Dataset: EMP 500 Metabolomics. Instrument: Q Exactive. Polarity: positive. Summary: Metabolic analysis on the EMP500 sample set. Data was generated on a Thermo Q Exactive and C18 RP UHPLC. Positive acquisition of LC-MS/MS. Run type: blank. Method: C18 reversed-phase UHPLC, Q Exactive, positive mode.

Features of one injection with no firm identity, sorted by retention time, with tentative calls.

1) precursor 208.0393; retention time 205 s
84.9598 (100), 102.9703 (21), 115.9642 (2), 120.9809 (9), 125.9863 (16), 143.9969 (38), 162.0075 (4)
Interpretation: Likely calcium adduct ion: CaC7H10N3O2+.

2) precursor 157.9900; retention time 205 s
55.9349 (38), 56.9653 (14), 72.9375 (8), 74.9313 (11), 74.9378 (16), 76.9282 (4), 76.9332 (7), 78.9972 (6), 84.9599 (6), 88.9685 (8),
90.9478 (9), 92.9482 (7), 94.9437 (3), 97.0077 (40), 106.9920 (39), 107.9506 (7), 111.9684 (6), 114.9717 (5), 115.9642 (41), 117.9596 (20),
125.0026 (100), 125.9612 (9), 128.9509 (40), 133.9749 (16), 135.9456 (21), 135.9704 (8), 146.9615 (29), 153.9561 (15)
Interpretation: Likely inorganic or metal-containing ion.

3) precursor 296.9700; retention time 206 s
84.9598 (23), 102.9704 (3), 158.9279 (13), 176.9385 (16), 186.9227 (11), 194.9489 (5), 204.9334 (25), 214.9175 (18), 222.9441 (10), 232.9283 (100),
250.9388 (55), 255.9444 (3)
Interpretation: Likely inorganic or metal-containing ion.

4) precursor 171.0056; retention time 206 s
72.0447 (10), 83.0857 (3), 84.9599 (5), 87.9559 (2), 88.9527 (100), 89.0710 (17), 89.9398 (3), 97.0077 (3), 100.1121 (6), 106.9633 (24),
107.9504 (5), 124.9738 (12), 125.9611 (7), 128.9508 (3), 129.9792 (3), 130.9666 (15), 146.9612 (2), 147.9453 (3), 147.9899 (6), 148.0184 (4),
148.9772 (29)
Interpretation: Likely inorganic or metal-containing ion.

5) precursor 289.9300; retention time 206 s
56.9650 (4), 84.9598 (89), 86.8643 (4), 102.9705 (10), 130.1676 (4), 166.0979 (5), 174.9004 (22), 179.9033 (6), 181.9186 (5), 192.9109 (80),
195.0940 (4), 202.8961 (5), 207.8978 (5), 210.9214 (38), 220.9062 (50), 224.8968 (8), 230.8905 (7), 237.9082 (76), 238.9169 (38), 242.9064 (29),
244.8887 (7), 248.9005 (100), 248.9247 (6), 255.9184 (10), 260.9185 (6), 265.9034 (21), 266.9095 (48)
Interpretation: Likely inorganic or metal-containing ion.

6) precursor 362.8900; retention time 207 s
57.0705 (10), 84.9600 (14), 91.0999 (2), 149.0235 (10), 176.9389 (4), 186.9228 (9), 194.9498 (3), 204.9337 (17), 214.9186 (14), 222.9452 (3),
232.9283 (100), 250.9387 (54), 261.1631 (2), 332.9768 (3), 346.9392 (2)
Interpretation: Likely inorganic or metal-containing ion.

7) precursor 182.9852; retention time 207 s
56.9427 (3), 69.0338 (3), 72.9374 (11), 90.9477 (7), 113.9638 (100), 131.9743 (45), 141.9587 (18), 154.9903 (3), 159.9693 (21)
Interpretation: Likely inorganic or metal-containing ion.

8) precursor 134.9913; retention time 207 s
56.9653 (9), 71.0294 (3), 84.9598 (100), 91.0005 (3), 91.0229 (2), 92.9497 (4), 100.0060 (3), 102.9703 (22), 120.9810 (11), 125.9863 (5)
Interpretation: Likely inorganic or metal-containing ion.

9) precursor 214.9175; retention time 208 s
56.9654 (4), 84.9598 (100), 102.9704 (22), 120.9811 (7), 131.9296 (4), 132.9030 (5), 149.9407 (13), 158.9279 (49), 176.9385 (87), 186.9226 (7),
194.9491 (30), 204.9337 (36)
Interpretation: Likely inorganic or metal-containing ion.

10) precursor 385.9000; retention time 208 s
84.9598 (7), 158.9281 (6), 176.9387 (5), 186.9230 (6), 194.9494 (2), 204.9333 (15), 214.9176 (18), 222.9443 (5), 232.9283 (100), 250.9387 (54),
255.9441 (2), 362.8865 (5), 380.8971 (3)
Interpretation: Likely inorganic or metal-containing ion.

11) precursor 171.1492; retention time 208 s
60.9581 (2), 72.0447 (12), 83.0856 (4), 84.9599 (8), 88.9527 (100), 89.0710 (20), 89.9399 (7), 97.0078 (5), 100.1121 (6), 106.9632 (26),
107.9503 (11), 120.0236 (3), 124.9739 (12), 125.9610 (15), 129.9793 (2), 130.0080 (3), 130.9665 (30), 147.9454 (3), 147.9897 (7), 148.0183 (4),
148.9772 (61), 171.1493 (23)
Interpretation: Tentative composition C9H19N2O+. This scan alone may not settle the call. Some main peaks are unassigned, so the spectrum may be mixed.

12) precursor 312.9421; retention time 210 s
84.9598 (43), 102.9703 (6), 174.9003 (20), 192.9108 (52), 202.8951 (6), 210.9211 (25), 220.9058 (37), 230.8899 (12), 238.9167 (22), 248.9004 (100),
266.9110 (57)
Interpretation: Likely inorganic or metal-containing ion.

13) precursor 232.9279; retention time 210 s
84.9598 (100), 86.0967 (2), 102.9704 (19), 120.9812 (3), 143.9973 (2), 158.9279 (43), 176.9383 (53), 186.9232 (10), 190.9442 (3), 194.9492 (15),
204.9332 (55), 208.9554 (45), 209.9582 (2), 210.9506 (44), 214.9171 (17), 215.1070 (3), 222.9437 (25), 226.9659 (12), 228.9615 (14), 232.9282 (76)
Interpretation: Likely inorganic or metal-containing ion.

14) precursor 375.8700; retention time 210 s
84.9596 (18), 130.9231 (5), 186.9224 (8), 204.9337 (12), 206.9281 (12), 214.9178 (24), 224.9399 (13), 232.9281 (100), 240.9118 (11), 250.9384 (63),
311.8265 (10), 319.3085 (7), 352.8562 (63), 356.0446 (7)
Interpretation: Likely inorganic or metal-containing ion.

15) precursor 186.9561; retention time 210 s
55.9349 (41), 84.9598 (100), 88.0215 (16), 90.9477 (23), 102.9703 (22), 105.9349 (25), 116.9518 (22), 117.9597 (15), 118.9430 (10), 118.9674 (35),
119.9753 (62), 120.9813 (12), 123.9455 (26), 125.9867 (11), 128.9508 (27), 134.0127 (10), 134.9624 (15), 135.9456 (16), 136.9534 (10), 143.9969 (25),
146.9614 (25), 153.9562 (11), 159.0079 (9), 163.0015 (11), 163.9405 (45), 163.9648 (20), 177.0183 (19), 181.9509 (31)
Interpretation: Likely inorganic or metal-containing ion. This scan alone may not settle the call.
